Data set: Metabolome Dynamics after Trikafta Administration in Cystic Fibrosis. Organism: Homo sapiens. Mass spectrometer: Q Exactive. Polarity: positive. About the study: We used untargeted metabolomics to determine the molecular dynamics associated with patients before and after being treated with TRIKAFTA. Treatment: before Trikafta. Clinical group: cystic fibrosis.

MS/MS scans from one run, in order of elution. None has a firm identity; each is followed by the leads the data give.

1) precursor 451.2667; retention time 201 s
60.056	10%
70.065	96% [C4H8N+]
71.049	7% [C4H7O+]
112.087	25% [C5H10N3+]
136.075	19% [C8H10NO+]
157.109	6% [C6H13N4O+]
275.150	15% [C14H19N4O2+ (loss of C7H16N2O3)]
338.182	8% [C15H24N5O4+ (loss of C6H11NO)]
434.242	6%
451.266	100% [C21H35N6O5+ (precursor)]
Assignment: Tentatively Arg-Tyr-Ile, CCC(C)C(NC(=O)C(Cc1ccc(O)cc1)NC(=O)C(N)CCCN=C(N)N)C(=O)O or a related isomer (C21H34N6O5, [M+H]+). Confidence 0.52.

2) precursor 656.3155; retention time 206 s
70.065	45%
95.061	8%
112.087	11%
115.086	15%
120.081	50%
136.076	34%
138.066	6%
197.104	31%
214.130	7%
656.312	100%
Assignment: Small ions: 138.066 C6H8N3O+, 136.076 C8H10NO+, 120.081 C8H10N+, 115.086 C5H11N2O+, 112.087 C5H10N3+, 95.061 C5H7N2+, 70.065 C4H8N+. Commonly read as 136.076 (tyrosine immonium), 120.081 (phenylalanine immonium), 70.065 (proline immonium), though other structures fit. No formula scored well. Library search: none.

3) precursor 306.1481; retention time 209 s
56.050	63% [C3H6N+]
61.011	32% [C2H5S+]
72.081	28% [C4H10N+]
74.060	18% [C3H8NO+]
104.053	100% [C4H10NS+]
118.086	20% [C5H12NO2+ (loss of C7H12N2O2S)]
175.107	30% [C7H15N2O3+ (loss of C5H9NOS)]
188.070	15%
189.069	24% [C7H13N2O2S+ (loss of C5H11NO2)]
306.146	23% [C12H24N3O4S+ (precursor)]
Assignment: Likely Met-Gly-Val, CSCCC(N)C(=O)NCC(=O)NC(C(=O)O)C(C)C or a close isomer (C12H23N3O4S, [M+H]+). Confidence 0.73.
Candidates for C12H23N3O4S [M+H]+, with the chance of each: Met-Gly-Val, CSCCC(N)C(=O)NCC(=O)NC(C(=O)O)C(C)C: 73%; not listed: 27%

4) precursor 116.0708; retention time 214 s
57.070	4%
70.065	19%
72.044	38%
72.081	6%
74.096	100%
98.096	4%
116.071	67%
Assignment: The ion is C5H10NO2+. Possibly formed in the source.

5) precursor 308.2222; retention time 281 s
67.054	47% [C5H7+]
76.039	100% [C2H6NO2+]
79.054	37% [C6H7+]
81.070	42% [C6H9+]
93.070	40% [C7H9+]
95.086	41% [C7H11+]
135.117	37% [C10H15+ (loss of C8H15NO3)]
215.179	38% [C16H23+ (loss of C2H7NO3)]
233.190	42% [C16H25O+ (loss of C2H5NO2)]
308.222	56% [C18H30NO3+ (precursor)]
Assignment: Best ion formula, uncertain: C18H30NO3+. Confidence 0.80.

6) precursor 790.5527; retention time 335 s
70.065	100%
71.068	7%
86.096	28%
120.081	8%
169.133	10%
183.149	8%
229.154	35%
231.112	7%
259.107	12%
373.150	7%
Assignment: Small ions: 169.133 C9H17N2O+, 120.081 C8H10N+, 86.096 C5H12N+, 70.065 C4H8N+. Commonly read as 86.096 (leucine or isoleucine immonium), 70.065 (proline immonium), though other structures fit. No formula scored well. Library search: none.

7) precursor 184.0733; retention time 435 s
60.081	12% [C3H10N+ protonated trimethylamine]
86.096	73% [C5H12N+ (loss of H3PO4)]
91.062	4%
98.984	8% [H4O4P+ (loss of C5H11N)]
113.964	8%
114.965	5%
118.967	14%
125.000	48% [C2H6O4P+ (loss of C3H9N)]
141.983	14%
184.073	100% [C5H15NO4P+ (precursor)]
Assignment: [M]+ of C5H15NO4P, probably Phosphocholine, C[N+](C)(C)CCOP(=O)([O-])O. This scan alone may not settle the call. Confidence 0.80.
Candidates for C5H14NO4P [M]+, with the chance of each: Phosphocholine, C[N+](C)(C)CCOP(=O)([O-])O: 80%; not listed: 20%

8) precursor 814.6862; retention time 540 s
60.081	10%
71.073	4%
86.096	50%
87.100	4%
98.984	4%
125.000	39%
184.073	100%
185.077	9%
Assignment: [M+H]+ of SM 42:2;O2, C47H93N2O6P. The selected precursor is its M+1 isotope peak. Confidence 0.93.

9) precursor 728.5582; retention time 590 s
55.054	20% [C4H7+]
67.054	24% [C5H7+]
69.070	28% [C5H9+]
81.070	26% [C6H9+]
95.085	23% [C7H11+]
121.101	11% [C9H13+]
337.273	100% [C21H37O3+]
339.289	28% [C21H39O3+]
390.274	13%
392.291	25% [C20H43NO4P+]
Assignment: Ion C41H79NO7P+, likely [M+H]+ of C41H78NO7P; structure open. Class: Glycerophospholipids. Confidence 0.95.
